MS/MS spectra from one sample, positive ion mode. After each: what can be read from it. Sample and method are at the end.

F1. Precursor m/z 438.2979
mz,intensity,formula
135.115,2,
149.057,2,
155.009,3,
155.073,6,C11H9N+•
156.028,3,
157.080,2,
163.134,3,C8H19O3+
189.164,5,C14H21+
198.051,5,
255.160,2,
266.284,41,C18H36N+
267.286,9,
284.293,12,
285.297,3,
295.071,2,
364.265,5,
395.255,3,C19H40O6P+ (loss of C2H5N)
396.252,4,C18H39NO6P+ (loss of C3H6)
419.281,3,
420.286,10,C21H43NO5P+ (loss of H2O)
435.266,2,
438.299,100,precursor
A weak lead: LPE O-16:1, C21H44NO6P, [M+H]+. Estimated probability 0.58. It comes off at 5.9 min.

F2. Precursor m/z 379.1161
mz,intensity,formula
93.072,5,
95.086,11,C7H11+
105.034,16,C7H5O+
107.048,5,
109.101,9,C8H13+
123.115,6,
133.066,9,
135.044,6,C8H7O2+
137.133,6,
145.064,5,C10H9O+
151.039,4,C8H7O3+
161.061,5,C10H9O2+
163.076,100,C10H11O2+
164.079,8,
173.097,7,C12H13O+
283.245,6,
301.254,34,
302.255,10,
319.264,6,
345.243,44,
346.247,5,
379.116,91,precursor
Ion formula probably C20H20NaO6+. Estimated probability 0.73. It comes off at 5.9 min.

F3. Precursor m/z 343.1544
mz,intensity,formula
105.034,19,C7H5O+
163.075,100,C10H11O2+
164.079,11,
Likely Di(propylene glycol) dibenzoate, CC(COCC(C)OC(=O)c1ccccc1)OC(=O)c1ccccc1 or a close isomer (C20H22O5, [M+H]+). Class: Benzene and substituted derivatives. Estimated probability 0.84. It comes off at 5.9 min.
Possible structures for C20H22O5 [M+H]+ (probability): Di(propylene glycol) dibenzoate, CC(COCC(C)OC(=O)c1ccccc1)OC(=O)c1ccccc1, p=0.34; 2-(2-benzoyloxypropoxy)propyl benzoate, CC(COC(=O)c1ccccc1)OCC(C)OC(=O)c1ccccc1, p=0.11; 3-(3-benzoyloxypropoxy)propyl benzoate, O=C(OCCCOCCCOC(=O)c1ccccc1)c1ccccc1, p=0.10; 2-(1-benzoyloxypropan-2-yloxy)propyl benzoate, CC(COC(=O)c1ccccc1)OC(C)COC(=O)c1ccccc1, p=0.09; not listed, p=0.36

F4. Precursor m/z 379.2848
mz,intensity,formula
81.070,19,C6H9+
82.039,8,
95.087,9,
105.070,9,C8H9+
109.103,18,
123.118,10,C9H15+
133.100,18,C10H13+
137.095,14,
139.117,7,
147.080,12,C10H11O+
149.098,7,
161.133,9,C12H17+
163.076,10,C10H11O2+
164.078,7,
197.136,8,
283.239,22,
301.253,100,C21H33O+ (loss of C2H6O3)
302.256,11,
319.265,29,
361.283,10,
377.304,9,
379.282,12,precursor
Ion formula C23H39O4+; adduct and structure open. A better scan would help confirm this. Estimated probability 0.97. It comes off at 5.9 min.

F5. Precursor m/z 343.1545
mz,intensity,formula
105.034,24,C7H5O+
163.076,100,C10H11O2+
164.079,11,
Likely Di(propylene glycol) dibenzoate, CC(COCC(C)OC(=O)c1ccccc1)OC(=O)c1ccccc1 or a close isomer (C20H22O5, [M+H]+). Class: Benzene and substituted derivatives. Estimated probability 0.84. It comes off at 6.0 min.
Possible structures for C20H22O5 [M+H]+ (probability): Di(propylene glycol) dibenzoate, CC(COCC(C)OC(=O)c1ccccc1)OC(=O)c1ccccc1, p=0.34; 2-(2-benzoyloxypropoxy)propyl benzoate, CC(COC(=O)c1ccccc1)OCC(C)OC(=O)c1ccccc1, p=0.11; 3-(3-benzoyloxypropoxy)propyl benzoate, O=C(OCCCOCCCOC(=O)c1ccccc1)c1ccccc1, p=0.10; 2-(1-benzoyloxypropan-2-yloxy)propyl benzoate, CC(COC(=O)c1ccccc1)OC(C)COC(=O)c1ccccc1, p=0.09; not listed, p=0.36

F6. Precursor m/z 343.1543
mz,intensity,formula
105.034,25,C7H5O+
163.076,100,C10H11O2+
164.079,11,
Likely Di(propylene glycol) dibenzoate, CC(COCC(C)OC(=O)c1ccccc1)OC(=O)c1ccccc1 or a close isomer (C20H22O5, [M+H]+). Class: Benzene and substituted derivatives. Estimated probability 0.84. It comes off at 6.0 min.
Possible structures for C20H22O5 [M+H]+ (probability): Di(propylene glycol) dibenzoate, CC(COCC(C)OC(=O)c1ccccc1)OC(=O)c1ccccc1, p=0.34; 2-(2-benzoyloxypropoxy)propyl benzoate, CC(COC(=O)c1ccccc1)OCC(C)OC(=O)c1ccccc1, p=0.11; 3-(3-benzoyloxypropoxy)propyl benzoate, O=C(OCCCOCCCOC(=O)c1ccccc1)c1ccccc1, p=0.10; 2-(1-benzoyloxypropan-2-yloxy)propyl benzoate, CC(COC(=O)c1ccccc1)OC(C)COC(=O)c1ccccc1, p=0.09; not listed, p=0.36

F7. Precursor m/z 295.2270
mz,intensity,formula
81.034,9,C5H5O+
81.070,4,C6H9+
93.071,6,C7H9+
95.049,6,C6H7O+
99.082,5,
107.086,7,C8H11+
119.086,5,C9H11+
125.095,5,C8H13O+
133.103,7,
151.112,31,C10H15O+
153.094,5,
161.133,5,C12H17+
163.150,4,
165.127,6,C11H17O+
179.147,4,
180.148,4,
231.211,11,C17H27+ (loss of CH2O2 + H2O)
249.222,9,C17H29O+ (loss of CH2O2)
259.206,6,C18H27O+ (loss of 2 H2O)
277.216,100,C18H29O2+ (loss of H2O)
278.218,24,
295.227,8,precursor
Probably FA 18:3;O, C18H30O3, as [M+H]+. Estimated probability 0.74. It comes off at 6.0 min.

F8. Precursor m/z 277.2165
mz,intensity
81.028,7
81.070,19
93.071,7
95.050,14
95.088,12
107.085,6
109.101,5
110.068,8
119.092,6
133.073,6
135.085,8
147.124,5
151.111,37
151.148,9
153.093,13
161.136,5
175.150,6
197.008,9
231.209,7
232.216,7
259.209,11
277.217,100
Ion formula C18H29O2+; adduct and structure open. It comes off at 6.0 min.

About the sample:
Source: Homo sapiens
MS platform: maXis
Material: feces
Study: Danone fermentation study
MassIVE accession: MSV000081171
